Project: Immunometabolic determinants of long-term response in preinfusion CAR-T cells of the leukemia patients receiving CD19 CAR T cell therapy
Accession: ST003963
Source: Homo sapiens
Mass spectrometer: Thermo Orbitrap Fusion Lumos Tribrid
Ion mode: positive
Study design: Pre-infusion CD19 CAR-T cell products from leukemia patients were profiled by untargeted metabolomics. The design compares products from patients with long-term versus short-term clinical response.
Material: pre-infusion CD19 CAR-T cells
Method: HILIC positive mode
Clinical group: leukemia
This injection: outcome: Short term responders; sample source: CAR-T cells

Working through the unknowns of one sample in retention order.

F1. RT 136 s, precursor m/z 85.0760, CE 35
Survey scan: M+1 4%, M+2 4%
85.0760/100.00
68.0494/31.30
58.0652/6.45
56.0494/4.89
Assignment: Ion C4H9N2+, likely [M+H]+ of C4H8N2; structure open. (p = 0.71).
Candidates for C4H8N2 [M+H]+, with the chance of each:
4-aminobutanenitrile, N#CCCCN (0.09)
2-methylpropane-1,3-diimine, CC(C=N)C=N (0.04)
something else (0.87)
Fragment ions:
85.0760 precursor
68.0494 C4H6N+ (loss of NH3)
58.0652 C3H8N+ (loss of HCN)
56.0494 C3H6N+ (loss of CH3N)

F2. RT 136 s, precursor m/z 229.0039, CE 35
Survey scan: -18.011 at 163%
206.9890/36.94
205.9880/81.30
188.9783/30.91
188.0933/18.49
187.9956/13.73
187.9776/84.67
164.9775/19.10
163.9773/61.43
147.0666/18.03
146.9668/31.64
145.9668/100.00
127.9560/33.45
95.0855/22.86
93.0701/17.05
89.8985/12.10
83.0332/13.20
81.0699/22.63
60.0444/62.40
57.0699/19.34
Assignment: Likely inorganic or metal-containing ion. A better scan would help confirm this. (p = 0.78)

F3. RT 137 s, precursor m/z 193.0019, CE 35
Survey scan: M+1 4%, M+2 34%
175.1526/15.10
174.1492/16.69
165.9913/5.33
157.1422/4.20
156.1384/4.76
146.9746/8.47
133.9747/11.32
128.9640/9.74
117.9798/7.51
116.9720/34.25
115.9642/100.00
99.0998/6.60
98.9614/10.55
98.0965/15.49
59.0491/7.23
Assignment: Likely nickel adduct ion: NiC6H7N4+. (p = 0.69)

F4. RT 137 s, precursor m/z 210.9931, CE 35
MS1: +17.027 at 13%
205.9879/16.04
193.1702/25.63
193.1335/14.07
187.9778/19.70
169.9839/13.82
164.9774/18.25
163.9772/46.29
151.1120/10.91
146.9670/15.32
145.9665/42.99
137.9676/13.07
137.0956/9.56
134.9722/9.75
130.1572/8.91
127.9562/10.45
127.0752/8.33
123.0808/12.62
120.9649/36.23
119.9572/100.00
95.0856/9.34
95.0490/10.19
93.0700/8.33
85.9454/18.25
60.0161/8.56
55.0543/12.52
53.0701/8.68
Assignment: Likely inorganic or metal-containing ion. (p = 0.80)

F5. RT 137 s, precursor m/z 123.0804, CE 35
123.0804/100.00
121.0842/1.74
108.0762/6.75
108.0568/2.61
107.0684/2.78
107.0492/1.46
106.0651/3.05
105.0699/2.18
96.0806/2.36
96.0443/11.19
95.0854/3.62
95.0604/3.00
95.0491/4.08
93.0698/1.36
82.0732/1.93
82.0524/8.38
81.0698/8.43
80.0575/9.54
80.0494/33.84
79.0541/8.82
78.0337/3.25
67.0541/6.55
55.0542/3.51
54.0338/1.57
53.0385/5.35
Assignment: Ion C8H11O+, likely [M+H]+ of C8H10O; structure open. The spectrum may be mixed.

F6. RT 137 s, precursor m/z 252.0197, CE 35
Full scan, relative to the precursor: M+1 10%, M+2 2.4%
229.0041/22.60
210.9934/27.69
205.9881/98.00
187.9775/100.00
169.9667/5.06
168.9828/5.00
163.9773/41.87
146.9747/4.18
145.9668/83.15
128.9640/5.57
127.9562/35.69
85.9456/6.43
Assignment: Likely inorganic or metal-containing ion. (p = 0.80)

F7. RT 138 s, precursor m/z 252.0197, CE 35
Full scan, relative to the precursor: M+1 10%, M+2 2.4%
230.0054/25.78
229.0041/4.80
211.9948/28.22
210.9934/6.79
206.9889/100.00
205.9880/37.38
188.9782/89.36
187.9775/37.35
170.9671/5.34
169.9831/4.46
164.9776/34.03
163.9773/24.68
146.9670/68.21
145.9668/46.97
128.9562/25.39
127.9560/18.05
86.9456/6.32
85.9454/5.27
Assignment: Likely inorganic or metal-containing ion. (p = 0.80)

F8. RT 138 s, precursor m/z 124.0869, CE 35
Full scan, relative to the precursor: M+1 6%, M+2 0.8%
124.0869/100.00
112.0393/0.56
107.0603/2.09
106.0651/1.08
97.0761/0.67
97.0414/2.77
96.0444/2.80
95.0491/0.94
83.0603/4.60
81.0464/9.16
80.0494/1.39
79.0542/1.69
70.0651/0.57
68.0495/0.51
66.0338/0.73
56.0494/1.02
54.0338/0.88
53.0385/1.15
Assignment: Composition C6H10N3+; not identified further.

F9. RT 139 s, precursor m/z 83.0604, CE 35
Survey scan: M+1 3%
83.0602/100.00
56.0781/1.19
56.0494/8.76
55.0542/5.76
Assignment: Ion C4H7N2+, likely [M+H]+ of C4H6N2; structure open. A better scan would help confirm this. (p = 0.78).
Candidates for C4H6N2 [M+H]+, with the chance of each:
Fomepizole, Cc1cn[nH]c1 (0.29)
1-Methylimidazole, Cn1ccnc1 (0.06)
4-methylimidazole, Cc1cnc[nH]1 (0.05)
2-Methylimidazole, Cc1ncc[nH]1 (0.05)
something else (0.55)
Fragment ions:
83.0602 precursor
56.0494 C3H6N+ (loss of HCN)

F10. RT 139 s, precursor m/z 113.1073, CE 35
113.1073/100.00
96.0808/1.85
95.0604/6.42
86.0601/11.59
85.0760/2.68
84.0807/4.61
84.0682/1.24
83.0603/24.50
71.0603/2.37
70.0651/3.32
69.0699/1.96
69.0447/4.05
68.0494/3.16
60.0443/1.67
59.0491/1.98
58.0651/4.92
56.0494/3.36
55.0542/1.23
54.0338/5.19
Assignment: Tentatively 1,4-Diazabicyclo[2.2.2]octane, C1CN2CCN1CC2 or a related isomer (C6H12N2, [M+H]+). (p = 0.55) The spectrum may be mixed.
Candidates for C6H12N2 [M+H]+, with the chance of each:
1,4-Diazabicyclo[2.2.2]octane, C1CN2CCN1CC2 (0.40)
something else (0.60)
Fragment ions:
113.1073 precursor
96.0808 C6H10N+ (loss of NH3)
85.0760 C4H9N2+ (loss of C2H4)
84.0807 C5H10N+ (loss of CH3N)
83.0603 C4H7N2+ (loss of C2H6)
71.0603 C3H7N2+ (loss of C3H6)
70.0651 C4H8N+ (loss of C2H5N)
69.0699 C5H9+ (loss of CH4N2)
69.0447 C3H5N2+ (loss of C3H8)
68.0494 C4H6N+ (loss of C2H7N)
58.0651 C3H8N+ (loss of C3H5N)
56.0494 C3H6N+ (loss of C3H7N)
55.0542 C4H7+ (loss of C2H6N2)
54.0338 C3H4N+ (loss of C3H9N)

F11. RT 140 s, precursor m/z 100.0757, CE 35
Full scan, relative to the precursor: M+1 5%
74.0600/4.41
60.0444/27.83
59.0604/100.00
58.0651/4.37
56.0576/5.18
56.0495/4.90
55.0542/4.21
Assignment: Composition C5H10NO+; not identified further. Some main peaks are unassigned, so the spectrum may be mixed.

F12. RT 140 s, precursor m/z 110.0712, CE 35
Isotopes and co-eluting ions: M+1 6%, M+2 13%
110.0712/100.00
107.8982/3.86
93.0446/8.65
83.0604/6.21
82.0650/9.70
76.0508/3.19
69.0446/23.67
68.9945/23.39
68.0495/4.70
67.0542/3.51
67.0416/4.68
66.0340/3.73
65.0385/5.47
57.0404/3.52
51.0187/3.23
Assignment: Composition C5H8N3+; not identified further.

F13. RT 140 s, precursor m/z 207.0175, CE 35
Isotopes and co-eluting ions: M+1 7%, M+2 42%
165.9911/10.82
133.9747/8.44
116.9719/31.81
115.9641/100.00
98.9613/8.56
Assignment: Likely inorganic or metal-containing ion. (p = 0.80)

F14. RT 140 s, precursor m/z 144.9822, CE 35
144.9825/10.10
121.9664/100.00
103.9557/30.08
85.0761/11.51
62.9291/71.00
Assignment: Likely inorganic or metal-containing ion. A better scan would help confirm this. (p = 0.78)

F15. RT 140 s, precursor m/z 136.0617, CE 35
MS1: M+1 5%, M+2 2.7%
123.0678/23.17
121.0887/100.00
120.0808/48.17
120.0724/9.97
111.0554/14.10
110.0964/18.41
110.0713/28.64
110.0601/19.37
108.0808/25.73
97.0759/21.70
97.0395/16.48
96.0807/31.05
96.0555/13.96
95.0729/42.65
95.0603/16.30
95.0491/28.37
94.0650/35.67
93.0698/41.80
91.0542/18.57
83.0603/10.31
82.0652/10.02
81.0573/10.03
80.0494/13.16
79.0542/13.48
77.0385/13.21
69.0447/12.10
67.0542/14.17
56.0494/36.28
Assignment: Composition C5H6N5+; not identified further. A better scan would help confirm this. Some main peaks are unassigned, so the spectrum may be mixed.
